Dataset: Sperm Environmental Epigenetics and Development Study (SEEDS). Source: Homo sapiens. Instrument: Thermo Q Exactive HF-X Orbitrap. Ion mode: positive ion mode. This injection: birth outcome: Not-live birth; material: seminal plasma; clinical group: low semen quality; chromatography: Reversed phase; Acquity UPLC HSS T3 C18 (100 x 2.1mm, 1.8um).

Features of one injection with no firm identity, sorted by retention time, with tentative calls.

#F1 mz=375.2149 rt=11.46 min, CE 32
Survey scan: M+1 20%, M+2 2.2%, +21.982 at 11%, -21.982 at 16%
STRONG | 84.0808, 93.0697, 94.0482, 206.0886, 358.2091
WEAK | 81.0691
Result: Fragments with one fitting formula: 93.0697 C7H9+, 84.0808 C5H10N+.

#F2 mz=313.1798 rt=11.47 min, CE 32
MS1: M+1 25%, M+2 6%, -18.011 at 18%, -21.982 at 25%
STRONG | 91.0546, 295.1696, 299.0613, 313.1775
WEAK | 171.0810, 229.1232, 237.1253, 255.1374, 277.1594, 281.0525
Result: Mass differences fit H2O to 295.1696, 2 H2O to 277.1594. Fragments with one fitting formula: 91.0546 C7H7+.

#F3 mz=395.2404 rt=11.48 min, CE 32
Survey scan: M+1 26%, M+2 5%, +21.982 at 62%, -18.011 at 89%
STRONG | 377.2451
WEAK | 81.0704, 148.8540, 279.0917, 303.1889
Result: Tentative composition C20H36NaO6+. This scan alone may not settle the call.

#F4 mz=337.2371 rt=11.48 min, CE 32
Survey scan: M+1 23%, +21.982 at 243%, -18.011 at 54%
STRONG | 81.0699 [C6H9+], 109.0649 [C7H9O+], 218.8682, 301.2134, 319.2272 [C20H31O3+ (H2O lost)], 322.9127
WEAK | 202.8741, 208.8839, 220.8845, 308.9004
Result: C20H33O4+; most likely C20H32O4 as [M+H]+. No structure assigned. (p = 0.76).
Ranked candidates for C20H32O4 [M+H]+: Bicyclo Prostaglandin E1, CCCCC1C(=O)CCC2C(CCCCCCC(=O)O)C(=O)CC12, p=0.19; PGB1, CCCCCC(O)C=CC1=C(CCCCCCC(=O)O)C(=O)CC1, p=0.13; CCCCCC(O)C=CC1=C(CCCCCCC(=O)O)CCC1=O, p=0.04; none of these, p=0.64

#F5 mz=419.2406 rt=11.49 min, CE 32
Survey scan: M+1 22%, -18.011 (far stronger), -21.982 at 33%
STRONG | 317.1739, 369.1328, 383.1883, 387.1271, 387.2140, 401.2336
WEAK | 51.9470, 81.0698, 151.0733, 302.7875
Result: Mass differences fit CH4O to 387.2140. Fragments with one fitting formula: 81.0698 C6H9+.

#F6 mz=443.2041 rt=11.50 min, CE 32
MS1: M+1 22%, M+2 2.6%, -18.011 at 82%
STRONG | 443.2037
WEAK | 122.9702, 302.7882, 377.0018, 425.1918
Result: Tentative composition C23H32NaO7+.

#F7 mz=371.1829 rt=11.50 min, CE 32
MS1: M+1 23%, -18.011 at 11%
STRONG | 371.1826 [C20H28NaO5+ (precursor)]
WEAK | 283.1299 [C16H20NaO3+ (C4H8O2 lost)], 322.9522, 353.1725 [C20H26NaO4+ (H2O lost)]
Result: C20H28NaO5+; most likely C20H28O5 as [M+Na]+. No structure assigned. (p = 0.75).
Ranked candidates for C20H28O5 [M+Na]+: Isocohumulone, CC(C)=CCC(=O)C1(O)C(O)=C(C(=O)C(C)C)C(=O)C1CC=C(C)C, p=0.08; Elisapterosin A, CC1CC2C3C(C)(C)OC4(O)C(=O)C5(O)C(C)CCC1C25C(=O)C34C, p=0.03; none of these, p=0.89

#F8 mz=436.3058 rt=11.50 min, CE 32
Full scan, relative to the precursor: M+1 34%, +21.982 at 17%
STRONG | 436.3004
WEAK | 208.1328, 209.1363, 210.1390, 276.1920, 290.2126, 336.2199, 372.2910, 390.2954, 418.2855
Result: Mass differences fit CH2O2 + H2O to 372.2910.

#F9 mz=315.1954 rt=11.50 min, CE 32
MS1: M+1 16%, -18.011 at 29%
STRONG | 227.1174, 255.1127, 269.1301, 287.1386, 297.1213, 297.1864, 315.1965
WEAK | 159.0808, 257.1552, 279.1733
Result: Composition C20H27O3+; not identified further.

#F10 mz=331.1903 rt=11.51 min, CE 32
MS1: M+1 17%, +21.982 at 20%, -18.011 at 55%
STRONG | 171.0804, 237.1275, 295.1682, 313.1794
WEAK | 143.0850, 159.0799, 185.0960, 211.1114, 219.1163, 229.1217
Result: Mass differences fit H2O to 313.1794.

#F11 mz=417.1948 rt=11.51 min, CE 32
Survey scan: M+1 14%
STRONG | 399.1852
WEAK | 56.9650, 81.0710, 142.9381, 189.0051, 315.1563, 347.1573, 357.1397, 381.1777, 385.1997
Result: Mass differences fit H2O to 399.1852. Ranked ion formulas (unconfirmed): C29H25N2O+ (36% of fragment height).

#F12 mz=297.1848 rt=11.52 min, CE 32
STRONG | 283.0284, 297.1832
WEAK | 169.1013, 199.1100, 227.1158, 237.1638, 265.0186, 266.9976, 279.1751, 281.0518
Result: Mass differences fit H2O to 279.1751. Fragments with one fitting formula: 169.1013 C13H13+. The spectrum may be mixed.

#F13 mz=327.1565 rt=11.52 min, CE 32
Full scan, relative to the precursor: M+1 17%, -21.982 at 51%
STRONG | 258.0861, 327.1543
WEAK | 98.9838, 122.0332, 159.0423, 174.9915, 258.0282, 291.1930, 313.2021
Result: Ranked ion formulas (unconfirmed): C18H24NaO4+ (61% of fragment height).

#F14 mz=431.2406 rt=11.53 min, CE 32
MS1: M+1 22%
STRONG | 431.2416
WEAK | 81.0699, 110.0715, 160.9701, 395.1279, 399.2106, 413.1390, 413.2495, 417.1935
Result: Tentative composition C23H36NaO6+. Another ion of the same compound would help confirm this.

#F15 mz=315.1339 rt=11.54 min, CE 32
STRONG | 143.0858 [C11H11+], 157.1013 [C12H13+], 159.0810 [C11H11O+], 185.0964 [C13H13O+], 199.1130, 227.1150, 257.1540, 279.1754, 297.1862
WEAK | 255.1133 [C15H15N2O2+ (C2H4O2 lost)]
Result: Tentative composition C17H19N2O4+. This scan alone may not settle the call. (p = 0.81) The spectrum may be mixed.

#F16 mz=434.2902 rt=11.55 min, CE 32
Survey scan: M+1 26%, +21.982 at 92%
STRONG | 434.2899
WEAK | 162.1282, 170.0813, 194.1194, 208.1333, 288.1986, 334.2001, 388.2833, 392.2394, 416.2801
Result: C25H40NO5+; most likely C25H39NO5 as [M+H]+. No structure assigned.

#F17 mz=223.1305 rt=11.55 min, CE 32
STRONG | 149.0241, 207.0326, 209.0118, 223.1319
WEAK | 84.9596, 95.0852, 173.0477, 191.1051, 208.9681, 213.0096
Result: Likely siloxane background ion. (p = 0.95) The spectrum may be mixed.

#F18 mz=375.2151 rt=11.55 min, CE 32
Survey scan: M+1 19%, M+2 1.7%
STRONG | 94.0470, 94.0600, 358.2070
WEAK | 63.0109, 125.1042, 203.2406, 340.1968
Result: Tentative composition C20H32NaO5+. This scan alone may not settle the call. Much of the strong signal is not assigned to this ion.

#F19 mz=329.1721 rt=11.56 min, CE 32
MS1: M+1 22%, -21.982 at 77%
STRONG | 329.1717 [C18H26NaO4+ (precursor)]
WEAK | 98.9840, 175.0451, 208.8856, 215.1009, 295.9486, 297.0471, 297.1852, 311.1629 [C18H24NaO3+ (H2O lost)]
Result: Tentative composition C18H26NaO4+. This scan alone may not settle the call. (p = 0.87)

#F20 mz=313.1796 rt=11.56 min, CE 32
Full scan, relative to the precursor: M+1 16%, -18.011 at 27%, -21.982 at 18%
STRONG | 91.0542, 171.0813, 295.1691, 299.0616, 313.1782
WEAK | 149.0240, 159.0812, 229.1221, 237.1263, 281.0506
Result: Mass differences fit H2O to 295.1691. Fragments with one fitting formula: 91.0542 C7H7+.

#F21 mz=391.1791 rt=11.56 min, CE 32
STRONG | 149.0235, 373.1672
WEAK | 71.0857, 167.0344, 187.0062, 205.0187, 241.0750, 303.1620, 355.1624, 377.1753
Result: Fragments with one fitting formula: 71.0857 C5H11+. The spectrum may be mixed.

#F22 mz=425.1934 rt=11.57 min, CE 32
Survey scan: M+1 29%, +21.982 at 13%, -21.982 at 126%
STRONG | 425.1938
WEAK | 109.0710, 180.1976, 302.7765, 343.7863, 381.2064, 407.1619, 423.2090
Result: Tentative composition C23H30NaO6+. This scan alone may not settle the call.

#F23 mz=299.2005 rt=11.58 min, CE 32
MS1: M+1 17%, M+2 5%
STRONG | 299.2000 [C20H27O2+ (precursor)]
WEAK | 129.0696 [C10H9+], 131.0864 [C10H11+], 143.0861 [C11H11+], 157.1008 [C12H13+], 159.1176 [C12H15+], 171.1159, 183.1163 [C14H15+], 201.1269 [C14H17O+ (C6H10O lost)], 281.1884
Result: Composition C20H27O2+; not identified further. (p = 1.00).
Ranked candidates for C20H30O4 [M+H-2H2O]+: Prostaglandin J2, CCCCCC(O)C=CC1C(=O)C=CC1CC=CCCCC(=O)O, p=0.12; none of these, p=0.88

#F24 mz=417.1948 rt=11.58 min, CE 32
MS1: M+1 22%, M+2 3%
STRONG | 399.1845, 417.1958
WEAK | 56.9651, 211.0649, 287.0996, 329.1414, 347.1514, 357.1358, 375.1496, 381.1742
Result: Mass differences fit H2O to 399.1845, 2 H2O to 381.1742.

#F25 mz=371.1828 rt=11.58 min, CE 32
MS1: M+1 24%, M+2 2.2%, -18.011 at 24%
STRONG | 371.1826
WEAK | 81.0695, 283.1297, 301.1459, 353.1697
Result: Tentative composition C20H28NaO5+. This scan alone may not settle the call.

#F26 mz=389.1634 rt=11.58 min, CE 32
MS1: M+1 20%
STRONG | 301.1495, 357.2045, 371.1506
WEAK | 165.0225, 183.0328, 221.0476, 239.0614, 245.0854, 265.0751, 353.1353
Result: Ranked ion formulas (unconfirmed): C19H22FN4O4+ (58% of fragment height).

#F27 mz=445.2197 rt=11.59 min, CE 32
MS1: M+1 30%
STRONG | 445.2183 [C23H34NaO7+ (precursor)]
WEAK | 142.9384, 299.2007, 383.2069, 399.2095, 413.1495, 427.2097 [C23H32NaO6+ (H2O lost)], 428.2368
Result: C23H34NaO7+; most likely C23H34O7 as [M+Na]+. No structure assigned. (p = 0.81)

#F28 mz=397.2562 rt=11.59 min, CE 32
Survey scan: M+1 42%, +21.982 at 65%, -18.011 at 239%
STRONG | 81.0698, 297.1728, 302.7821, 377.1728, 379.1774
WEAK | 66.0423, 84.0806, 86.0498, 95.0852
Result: Fragments with one fitting formula: 95.0852 C7H11+, 84.0806 C5H10N+, 81.0698 C6H9+.

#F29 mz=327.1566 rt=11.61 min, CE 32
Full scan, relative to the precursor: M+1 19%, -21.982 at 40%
STRONG | 327.1555 [C18H24NaO4+ (precursor)]
WEAK | 98.9839, 129.0693 [C10H9+], 143.0853 [C11H11+], 157.1013 [C12H13+], 171.1161 [C13H15+], 185.1324 [C14H17+], 258.0856 [C13H15NaO4+•], 309.1463 [C18H22NaO3+ (H2O lost)], 312.1023
Result: C18H24NaO4+; most likely C18H24O4 as [M+Na]+. No structure assigned. (p = 0.74)

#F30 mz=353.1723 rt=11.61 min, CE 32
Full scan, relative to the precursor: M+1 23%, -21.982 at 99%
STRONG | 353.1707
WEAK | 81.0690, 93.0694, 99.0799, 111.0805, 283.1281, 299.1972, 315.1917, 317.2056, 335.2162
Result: Tentative composition C20H26NaO4+. Another ion of the same compound would help confirm this.

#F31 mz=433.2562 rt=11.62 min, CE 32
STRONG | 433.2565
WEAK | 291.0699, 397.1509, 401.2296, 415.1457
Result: Tentative composition C23H38NaO6+. The spectrum may be mixed.

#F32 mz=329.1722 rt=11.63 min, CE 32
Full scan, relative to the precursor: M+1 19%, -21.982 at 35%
STRONG | 329.1723 [C18H26NaO4+ (precursor)]
WEAK | 98.9841, 189.0164 [C8H6NaO4+], 228.1152 [C15H16O2+•], 260.1018 [C13H17NaO4+•], 297.0440, 311.1604, 314.0943
Result: Tentative composition C18H26NaO4+. This scan alone may not settle the call. (p = 0.87)

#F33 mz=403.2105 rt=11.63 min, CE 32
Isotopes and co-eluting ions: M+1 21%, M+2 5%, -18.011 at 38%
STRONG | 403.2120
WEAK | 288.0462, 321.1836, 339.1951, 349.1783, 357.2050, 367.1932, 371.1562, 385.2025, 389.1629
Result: Composition C23H31O6+; not identified further.

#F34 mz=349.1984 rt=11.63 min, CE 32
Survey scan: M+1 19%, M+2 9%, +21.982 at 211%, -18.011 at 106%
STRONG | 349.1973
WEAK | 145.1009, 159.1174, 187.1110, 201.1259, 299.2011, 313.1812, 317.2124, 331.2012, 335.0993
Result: Tentative composition C18H30NaO5+. This scan alone may not settle the call.
